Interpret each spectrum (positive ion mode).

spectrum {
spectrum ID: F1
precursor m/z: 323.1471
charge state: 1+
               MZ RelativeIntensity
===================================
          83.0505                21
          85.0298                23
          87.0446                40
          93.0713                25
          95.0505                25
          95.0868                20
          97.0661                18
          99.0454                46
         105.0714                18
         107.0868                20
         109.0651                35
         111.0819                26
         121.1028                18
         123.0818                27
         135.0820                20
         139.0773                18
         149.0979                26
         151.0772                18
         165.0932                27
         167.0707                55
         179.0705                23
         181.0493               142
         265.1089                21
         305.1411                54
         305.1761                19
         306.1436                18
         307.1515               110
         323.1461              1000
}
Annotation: Ion formula C15H24NaO6+; adduct and structure open. This scan alone may not settle the call. Eluted at 128 s.

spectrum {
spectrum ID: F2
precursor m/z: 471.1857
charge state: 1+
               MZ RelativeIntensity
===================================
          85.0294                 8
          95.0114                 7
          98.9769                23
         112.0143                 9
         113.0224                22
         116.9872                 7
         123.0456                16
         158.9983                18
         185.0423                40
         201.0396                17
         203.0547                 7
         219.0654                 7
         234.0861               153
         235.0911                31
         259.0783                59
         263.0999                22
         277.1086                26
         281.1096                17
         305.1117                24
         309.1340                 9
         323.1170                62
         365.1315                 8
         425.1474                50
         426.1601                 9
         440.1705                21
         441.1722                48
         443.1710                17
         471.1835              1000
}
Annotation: Ion formula probably C20H32NaO11+. This scan alone may not settle the call. Eluted at 122 s.

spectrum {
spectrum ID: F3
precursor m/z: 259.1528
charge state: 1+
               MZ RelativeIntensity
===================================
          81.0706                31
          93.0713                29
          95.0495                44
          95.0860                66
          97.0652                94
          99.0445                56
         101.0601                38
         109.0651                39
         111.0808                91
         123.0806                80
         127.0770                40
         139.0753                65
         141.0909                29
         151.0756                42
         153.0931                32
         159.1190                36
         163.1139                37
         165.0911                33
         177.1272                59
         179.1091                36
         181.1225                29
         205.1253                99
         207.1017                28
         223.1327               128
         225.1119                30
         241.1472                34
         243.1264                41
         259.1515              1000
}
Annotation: Precursor loses 2 H2O to 223.1327. By mass alone: 123.0806 C8H11O+, 111.0808 C7H11O+, 109.0651 C7H9O+, 101.0601 C5H9O2+, 99.0445 C5H7O2+, 97.0652 C6H9O+, 95.0860 C7H11+, 95.0495 C6H7O+, 81.0706 C6H9+. Eluted at 125 s.

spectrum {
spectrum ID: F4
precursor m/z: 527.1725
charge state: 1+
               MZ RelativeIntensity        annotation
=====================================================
          85.0295                17
         107.0503                14
         123.0452                24
         137.0600                76         C8H9O2+
         151.0411                40
         151.0773                43
         163.0777               109
         167.0720                30
         175.0776                32
         181.0521                50
         189.0945                33
         233.0785                68     C11H14NaO4+
         250.0828                16
         267.1609                37
         271.1005                18
         283.1559                65
         299.1313                30
         317.0500                24      C12H13O10+
         317.0837               352     C11H18NaO9+
         317.1377                75
         318.0930                49
         318.1460                37      C18H22O5+•
         527.1733              1000 C22H32NaO13+ (precursor)
}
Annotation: Ion C22H32NaO13+, likely [M+Na]+ of C22H32O13; structure open. This scan alone may not settle the call. Eluted at 134 s.

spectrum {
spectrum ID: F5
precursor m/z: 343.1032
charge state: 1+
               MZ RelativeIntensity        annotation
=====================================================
          81.0341                67          C5H5O+
          85.0290                56         C4H5O2+
          87.0445               112         C4H7O2+
          89.0602               100         C4H9O2+
         105.0338                41          C7H5O+
         123.0444                43         C7H7O2+
         133.0859                63        C6H13O3+
         140.0467                65
         155.0700                54        C8H11O3+
         163.0752                61       C10H11O2+
         181.0493              1000         C9H9O4+
         182.0528               124
         299.1164                46
         325.0916                65 C15H17O8+ (loss of H2O)
}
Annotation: Tentatively COc1cc(C(=O)OCC2OC(O)C(O)C(O)C2O)cc(OC)c1O or a related isomer (C15H20O10, [M+H-H2O]+). Eluted at 123 s.
Chance of each structure for C15H20O10 [M+H-H2O]+: COc1cc(C(=O)OCC2OC(O)C(O)C(O)C2O)cc(OC)c1O, p=38% | Benzoic acid + 1O, 2MeO, O-Hex, COc1cc(C(=O)OC2OC(CO)C(O)C(O)C2O)cc(OC)c1O, p=9% | not listed, p=53%

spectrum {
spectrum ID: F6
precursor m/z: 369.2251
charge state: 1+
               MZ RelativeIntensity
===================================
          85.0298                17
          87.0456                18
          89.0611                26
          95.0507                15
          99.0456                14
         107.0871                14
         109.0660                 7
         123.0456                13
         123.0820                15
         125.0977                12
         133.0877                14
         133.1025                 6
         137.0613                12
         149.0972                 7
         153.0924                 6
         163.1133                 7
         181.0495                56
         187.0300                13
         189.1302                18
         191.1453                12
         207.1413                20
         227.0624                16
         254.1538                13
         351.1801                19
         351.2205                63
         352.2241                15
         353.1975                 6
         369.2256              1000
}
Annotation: Ion formula C18H34NaO6+; adduct and structure open. This scan alone may not settle the call. Eluted at 129 s.

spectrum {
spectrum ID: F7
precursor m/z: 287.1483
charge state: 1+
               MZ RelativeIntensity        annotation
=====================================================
          95.0495                42          C6H7O+
          99.0444                56         C5H7O2+
         101.0612                72
         107.0494               292          C7H7O+
         123.0442               190         C7H7O2+
         135.0441               104         C8H7O2+
         135.0804               168         C9H11O+
         139.0406               104
         139.0747                91        C8H11O2+
         149.0959                74        C10H13O+
         151.0749                57        C9H11O2+
         163.0389                79
         163.0751               508
         164.0787                51
         167.0701              1000        C9H11O3+
         168.0735               101
         193.0859                58 C11H13O3+ (loss of C3H10O3)
         195.1014               442 C11H15O3+ (loss of C3H8O3)
         196.1047                77
         207.1376               154 C13H19O2+ (loss of CH4O4)
         211.0961                75 C11H15O4+ (loss of C3H8O2)
         213.1119               385 C11H17O4+ (loss of C3H6O2)
         214.1151                54
         225.1522                52
         287.1509                78 C14H23O6+ (precursor)
}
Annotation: Ion C14H23O6+, likely [M+H]+ of C14H22O6; structure open. Eluted at 122 s.
Chance of each structure for C14H22O6 [M+H]+: COc1cc(CCCO)cc(OC)c1OC(CO)CO, p=14% | not listed, p=86%

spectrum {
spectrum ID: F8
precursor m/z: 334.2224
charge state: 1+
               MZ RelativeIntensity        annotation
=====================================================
          97.1016                48          C7H13+
         125.0963                67         C8H13O+
         215.1278              1000       C11H19O4+
         216.1311               151
         334.2228               307 C16H32NO6+ (precursor)
}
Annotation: Ion formula C16H32NO6+; adduct and structure open. This scan alone may not settle the call. Eluted at 136 s.

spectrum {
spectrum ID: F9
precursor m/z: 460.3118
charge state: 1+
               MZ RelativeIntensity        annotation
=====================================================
          87.0446               114         C4H7O2+
          89.0602              1000         C4H9O2+
          90.0636                67
         131.0704                47        C6H11O3+
         133.0860               842        C6H13O3+
         134.0894                68
         177.1121               292        C8H17O4+
         181.0495                45         C9H9O4+
         221.1381                51       C10H21O5+
         265.1429               146
         415.2534               357 C18H39O10+ (loss of C2H7N)
         416.2568                97
         460.3117               145 C20H46NO10+ (precursor)
}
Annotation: [M+NH4]+ of C20H42O10; best candidate, uncertain: PEG-10EO, CCOCCOCCOCCOCCOCCOCCOCCOCCOCCO. Class: Organooxygen compounds. Eluted at 130 s.
Chance of each structure for C20H42O10 [M+NH4]+: PEG-10EO, CCOCCOCCOCCOCCOCCOCCOCCOCCOCCO, p=54% | not listed, p=46%

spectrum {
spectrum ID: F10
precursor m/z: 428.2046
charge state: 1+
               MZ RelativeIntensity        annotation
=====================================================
          86.0969               156         C5H12N+
         104.1073               806        C5H14NO+
         105.1107                47
         124.9999                53        C2H6O4P+
         184.0733              1000      C5H15NO4P+
         185.0766                57
         410.1937                64 C17H33NO8P+ (loss of H2O)
         428.2036               245 C17H35NO9P+ (precursor)
}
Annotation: Likely the lipid LPC 9:1;O2 (C17H34NO9P, [M+H]+). Eluted at 135 s.

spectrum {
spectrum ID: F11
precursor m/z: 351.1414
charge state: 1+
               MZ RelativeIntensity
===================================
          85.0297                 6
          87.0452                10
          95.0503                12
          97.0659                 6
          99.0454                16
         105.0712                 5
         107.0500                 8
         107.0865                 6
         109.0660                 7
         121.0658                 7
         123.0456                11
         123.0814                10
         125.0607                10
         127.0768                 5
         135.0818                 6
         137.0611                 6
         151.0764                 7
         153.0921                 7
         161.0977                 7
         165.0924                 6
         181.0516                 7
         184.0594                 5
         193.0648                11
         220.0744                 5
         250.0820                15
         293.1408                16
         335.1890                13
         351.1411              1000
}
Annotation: Ion formula probably C16H24NaO7+. This scan alone may not settle the call. Eluted at 130 s.

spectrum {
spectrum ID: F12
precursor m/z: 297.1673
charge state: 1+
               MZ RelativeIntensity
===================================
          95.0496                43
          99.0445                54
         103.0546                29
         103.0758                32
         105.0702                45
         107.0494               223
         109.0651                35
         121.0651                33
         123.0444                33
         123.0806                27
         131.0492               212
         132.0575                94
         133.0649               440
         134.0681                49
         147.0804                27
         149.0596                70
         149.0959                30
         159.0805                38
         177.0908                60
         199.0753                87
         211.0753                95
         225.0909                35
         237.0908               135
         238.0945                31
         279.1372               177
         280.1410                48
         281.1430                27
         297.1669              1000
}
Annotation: By mass alone: 105.0702 C8H9+, 103.0758 C5H11O2+, 103.0546 C8H7+, 99.0445 C5H7O2+, 95.0496 C6H7O+. Eluted at 134 s.

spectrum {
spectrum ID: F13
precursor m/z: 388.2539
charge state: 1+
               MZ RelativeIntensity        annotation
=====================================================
          87.0446                42         C4H7O2+
          89.0602              1000 C4H9O2+ (piece *CCOCCO)
          90.0635                51
         133.0859               702 C6H13O3+ (piece *CCOCCOCCO)
         134.0892                57
         177.1120               215 C8H17O4+ (piece *CCOCCOCCOCCO)
         371.2271               266 C16H35O9+ (loss of NH3)
         372.2305                63
}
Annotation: Likely Octaethylene glycol, OCCOCCOCCOCCOCCOCCOCCOCCO (C16H34O9, [M+NH4]+). Class: Organooxygen compounds. Eluted at 120 s.
Chance of each structure for C16H34O9 [M+NH4]+: Octaethylene glycol, OCCOCCOCCOCCOCCOCCOCCOCCO, p=90% | not listed, p=10%

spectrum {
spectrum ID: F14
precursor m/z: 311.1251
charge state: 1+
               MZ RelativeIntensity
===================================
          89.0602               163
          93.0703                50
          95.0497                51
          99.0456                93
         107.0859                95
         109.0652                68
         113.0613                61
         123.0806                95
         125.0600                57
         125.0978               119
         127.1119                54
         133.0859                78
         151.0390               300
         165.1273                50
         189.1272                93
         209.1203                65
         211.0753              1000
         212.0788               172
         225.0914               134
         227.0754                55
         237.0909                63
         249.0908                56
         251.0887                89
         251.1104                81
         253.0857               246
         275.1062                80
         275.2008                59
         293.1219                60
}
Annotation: By mass alone: 133.0859 C6H13O3+, 127.1119 C8H15O+, 125.0600 C7H9O2+, 123.0806 C8H11O+, 109.0652 C7H9O+, 107.0859 C8H11+, 95.0497 C6H7O+, 93.0703 C7H9+, 89.0602 C4H9O2+. Eluted at 129 s.

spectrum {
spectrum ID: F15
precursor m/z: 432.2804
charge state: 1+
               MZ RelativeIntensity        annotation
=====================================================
          87.0446                56         C4H7O2+
          89.0602              1000 C4H9O2+ (piece *CCOCCO)
          90.0635                44
         133.0860               713 C6H13O3+ (piece *CCOCCOCCO)
         134.0894                51
         177.1121               221 C8H17O4+ (piece *CCOCCOCCOCCO)
         415.2535               204 C18H39O10+ (loss of NH3)
         416.2571                62
}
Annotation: Likely Nonaethylene glycol, OCCOCCOCCOCCOCCOCCOCCOCCOCCO (C18H38O10, [M+NH4]+). Class: Organooxygen compounds. Eluted at 129 s.
Chance of each structure for C18H38O10 [M+NH4]+: Nonaethylene glycol, OCCOCCOCCOCCOCCOCCOCCOCCOCCO, p=88% | not listed, p=12%

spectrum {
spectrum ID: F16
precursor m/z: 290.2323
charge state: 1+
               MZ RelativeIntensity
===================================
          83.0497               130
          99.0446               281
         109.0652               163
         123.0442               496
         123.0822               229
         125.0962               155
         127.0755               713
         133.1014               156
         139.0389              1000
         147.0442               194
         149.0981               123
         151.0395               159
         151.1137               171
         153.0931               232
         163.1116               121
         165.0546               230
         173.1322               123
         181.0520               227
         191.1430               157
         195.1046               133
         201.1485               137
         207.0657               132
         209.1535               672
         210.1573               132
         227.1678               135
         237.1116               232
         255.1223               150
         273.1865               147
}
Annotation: Ion formula probably C15H32NO4+. This scan alone may not settle the call. Eluted at 137 s.

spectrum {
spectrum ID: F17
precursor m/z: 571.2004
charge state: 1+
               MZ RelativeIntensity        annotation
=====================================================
         167.0703                86        C9H11O3+
         181.0495              1000         C9H9O4+
         182.0528               120
         219.1014               235       C13H15O3+
         220.1050                78
         571.1992                49 C26H35O14+ (precursor)
}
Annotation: Ion C26H35O14+, likely [M+H]+ of C26H34O14; structure open. Eluted at 135 s.

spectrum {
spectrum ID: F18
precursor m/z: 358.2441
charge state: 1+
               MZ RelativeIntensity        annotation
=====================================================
          85.0295                45
          86.0978                43
          87.0446               100         C4H7O2+
          89.0602               996         C4H9O2+
          90.0644                53
         103.0757              1000 C5H11O2+ (piece *CCOCCOC)
         104.0803                56
         123.0442               100         C7H7O2+
         133.0860               699        C6H13O3+
         134.0915                49
         137.0616                51
         147.1015               405 C7H15O3+ (piece *CCOCCOCCOC)
         148.1062                42
         163.0777                68
         177.1122               203        C8H17O4+
         179.0700                83       C10H11O3+
         191.0733                64
         197.1173                97
         207.0652                90
         208.1001                89
         211.0752               119
         225.0944                65
         253.0881                41
         295.1008                53
         313.1121               265
         314.1148                47
         341.2171               455 C15H33O8+ (loss of NH3)
         342.2213                95
}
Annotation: Likely COCCOCCOCCOCCOCCOCCOCCO (C15H32O8, [M+NH4]+). Class: Organooxygen compounds. Eluted at 128 s.
Chance of each structure for C15H32O8 [M+NH4]+: COCCOCCOCCOCCOCCOCCOCCO, p=74% | not listed, p=26%

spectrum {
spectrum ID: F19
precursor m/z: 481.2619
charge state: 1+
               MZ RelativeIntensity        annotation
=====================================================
          85.0289                 5         C4H5O2+
         107.0497                 6          C7H7O+
         137.0597                59         C8H9O2+
         138.0650                 5
         223.1417                 8
         257.0803                11
         265.0859                10
         297.1120                14
         315.1223                 8
         481.2618              1000 C20H42NaO11+ (precursor)
}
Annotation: [M+Na]+ of C20H42O11; best candidate, uncertain: decaethylene glycol, OCCOCCOCCOCCOCCOCCOCCOCCOCCOCCO. Another ion of the same compound would help confirm this. Eluted at 131 s.

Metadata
Listed for the study as a whole: Homo sapiens, environmental samples
MS platform: Orbitrap (Q-Exactive)
Preparation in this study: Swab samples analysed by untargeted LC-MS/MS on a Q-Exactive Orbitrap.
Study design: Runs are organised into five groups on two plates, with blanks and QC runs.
Material: swab
